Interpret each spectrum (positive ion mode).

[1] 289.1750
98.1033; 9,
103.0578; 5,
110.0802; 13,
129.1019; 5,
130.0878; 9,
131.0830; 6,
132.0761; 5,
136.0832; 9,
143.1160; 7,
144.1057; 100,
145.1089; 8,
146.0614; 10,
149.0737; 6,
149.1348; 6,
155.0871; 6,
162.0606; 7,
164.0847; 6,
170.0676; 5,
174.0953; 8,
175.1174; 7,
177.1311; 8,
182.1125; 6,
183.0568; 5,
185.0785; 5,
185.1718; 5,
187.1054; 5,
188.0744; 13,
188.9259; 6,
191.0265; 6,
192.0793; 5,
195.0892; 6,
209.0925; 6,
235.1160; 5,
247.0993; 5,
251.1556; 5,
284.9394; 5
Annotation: Likely formula C13H24N2O5 ([M+H]+, ion C13H25N2O5+). Much of the strong signal is not assigned to this ion. Observed at 1.4 min.

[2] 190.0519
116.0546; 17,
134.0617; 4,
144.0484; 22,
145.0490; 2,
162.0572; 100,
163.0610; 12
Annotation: Ion formula probably C7H12NO3S+. The call may need more than this one scan. Observed at 1.1 min.

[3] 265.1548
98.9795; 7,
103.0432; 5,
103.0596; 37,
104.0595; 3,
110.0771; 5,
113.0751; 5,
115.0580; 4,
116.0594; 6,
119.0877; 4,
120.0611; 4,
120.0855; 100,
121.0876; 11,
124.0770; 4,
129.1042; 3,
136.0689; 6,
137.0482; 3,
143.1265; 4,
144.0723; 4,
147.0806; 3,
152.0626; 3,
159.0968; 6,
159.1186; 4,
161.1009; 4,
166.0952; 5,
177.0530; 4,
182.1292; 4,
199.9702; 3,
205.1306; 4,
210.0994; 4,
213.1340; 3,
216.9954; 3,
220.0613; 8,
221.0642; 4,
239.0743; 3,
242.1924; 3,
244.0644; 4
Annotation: Likely formula C14H20N2O3 ([M+H]+, ion C14H21N2O3+). Much of the strong signal is not assigned to this ion. Observed at 1.2 min.

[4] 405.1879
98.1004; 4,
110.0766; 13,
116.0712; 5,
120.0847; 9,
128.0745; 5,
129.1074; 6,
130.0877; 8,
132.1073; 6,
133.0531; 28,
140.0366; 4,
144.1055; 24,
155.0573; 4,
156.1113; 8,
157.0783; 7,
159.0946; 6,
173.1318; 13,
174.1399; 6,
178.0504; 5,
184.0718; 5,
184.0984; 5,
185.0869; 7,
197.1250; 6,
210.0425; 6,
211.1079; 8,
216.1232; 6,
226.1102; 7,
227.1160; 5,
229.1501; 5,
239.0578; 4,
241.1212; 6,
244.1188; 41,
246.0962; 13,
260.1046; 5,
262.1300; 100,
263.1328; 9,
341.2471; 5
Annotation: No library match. No formula scored well. By mass alone: 130.0877 C6H12NO2+, 116.0712 C5H10NO2+. Observed at 1.2 min.

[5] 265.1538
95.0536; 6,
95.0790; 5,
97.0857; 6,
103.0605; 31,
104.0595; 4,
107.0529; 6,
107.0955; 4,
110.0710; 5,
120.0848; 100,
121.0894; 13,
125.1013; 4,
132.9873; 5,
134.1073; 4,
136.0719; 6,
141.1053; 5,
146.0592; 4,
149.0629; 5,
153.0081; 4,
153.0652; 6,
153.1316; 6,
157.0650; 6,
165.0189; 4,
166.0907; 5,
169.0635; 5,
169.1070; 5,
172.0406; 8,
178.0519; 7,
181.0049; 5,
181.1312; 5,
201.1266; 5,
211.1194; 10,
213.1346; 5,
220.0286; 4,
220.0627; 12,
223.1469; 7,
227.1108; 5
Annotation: Ion formula probably C14H21N2O3+. Much of the strong signal is not assigned to this ion. Observed at 1.2 min.

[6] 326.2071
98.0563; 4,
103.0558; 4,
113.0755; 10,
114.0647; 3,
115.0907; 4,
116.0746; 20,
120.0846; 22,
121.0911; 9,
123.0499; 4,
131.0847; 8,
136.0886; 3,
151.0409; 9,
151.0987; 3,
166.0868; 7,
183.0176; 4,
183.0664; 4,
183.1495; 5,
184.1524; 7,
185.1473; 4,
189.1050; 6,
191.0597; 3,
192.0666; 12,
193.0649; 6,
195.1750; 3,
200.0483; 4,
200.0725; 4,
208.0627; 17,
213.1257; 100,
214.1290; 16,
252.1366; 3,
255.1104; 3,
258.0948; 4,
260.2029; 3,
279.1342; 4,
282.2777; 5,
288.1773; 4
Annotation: Ion formula probably C16H28N3O4+. Observed at 1.1 min.
Candidates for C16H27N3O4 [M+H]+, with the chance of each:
  Ile-Pro-Pro, CCC(C)C(N)C(=O)N1CCCC1C(=O)N1CCCC1C(=O)O 0.20
  Leu-Pro-Pro, CC(C)CC(N)C(=O)N1CCCC1C(=O)N1CCCC1C(=O)O 0.08
  something else 0.72
Fragment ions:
  213.1257 C10H17N2O3+
  183.1495 C10H19N2O+
  183.0664 C9H11O4+
  166.0868 C9H12NO2+
  151.0409 C8H7O3+
  103.0558 C8H7+

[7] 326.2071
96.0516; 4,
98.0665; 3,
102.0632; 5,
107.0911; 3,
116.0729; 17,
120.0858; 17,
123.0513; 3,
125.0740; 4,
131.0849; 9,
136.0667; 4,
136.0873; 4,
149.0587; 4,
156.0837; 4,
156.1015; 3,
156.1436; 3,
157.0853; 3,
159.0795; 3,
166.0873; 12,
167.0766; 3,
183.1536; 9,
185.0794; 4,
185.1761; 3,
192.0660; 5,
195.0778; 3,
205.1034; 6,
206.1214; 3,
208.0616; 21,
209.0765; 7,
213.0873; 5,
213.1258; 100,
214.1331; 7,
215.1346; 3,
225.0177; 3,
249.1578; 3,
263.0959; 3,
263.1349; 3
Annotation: Likely formula C16H27N3O4 ([M+H]+, ion C16H28N3O4+). Observed at 1.1 min.
Candidates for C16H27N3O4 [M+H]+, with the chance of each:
  Ile-Pro-Pro, CCC(C)C(N)C(=O)N1CCCC1C(=O)N1CCCC1C(=O)O 0.48
  Leu-Pro-Pro, CC(C)CC(N)C(=O)N1CCCC1C(=O)N1CCCC1C(=O)O 0.08
  something else 0.44
Fragment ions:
  213.1258 C10H17N2O3+
  213.0873 C9H13N2O4+
  166.0873 C9H12NO2+
  136.0873 C7H10N3+

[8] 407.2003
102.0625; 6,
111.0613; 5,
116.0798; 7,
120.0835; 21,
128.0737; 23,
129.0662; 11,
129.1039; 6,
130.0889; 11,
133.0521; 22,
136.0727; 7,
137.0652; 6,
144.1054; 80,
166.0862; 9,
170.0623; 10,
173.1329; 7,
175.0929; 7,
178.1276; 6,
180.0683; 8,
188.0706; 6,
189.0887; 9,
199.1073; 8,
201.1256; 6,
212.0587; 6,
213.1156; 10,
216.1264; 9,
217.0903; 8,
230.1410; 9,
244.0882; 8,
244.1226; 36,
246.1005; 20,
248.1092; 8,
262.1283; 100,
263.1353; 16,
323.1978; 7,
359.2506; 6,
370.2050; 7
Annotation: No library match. No formula scored well. By mass alone: 129.1039 C6H13N2O+, 129.0662 C5H9N2O2+. Observed at 1.5 min.

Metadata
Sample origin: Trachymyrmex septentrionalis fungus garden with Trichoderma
Acquired on: impact
Sample: treatment: Trichoderma sp. JKS1884; extract: dichloromethane-methanol 2:1; material: fungus garden
Study: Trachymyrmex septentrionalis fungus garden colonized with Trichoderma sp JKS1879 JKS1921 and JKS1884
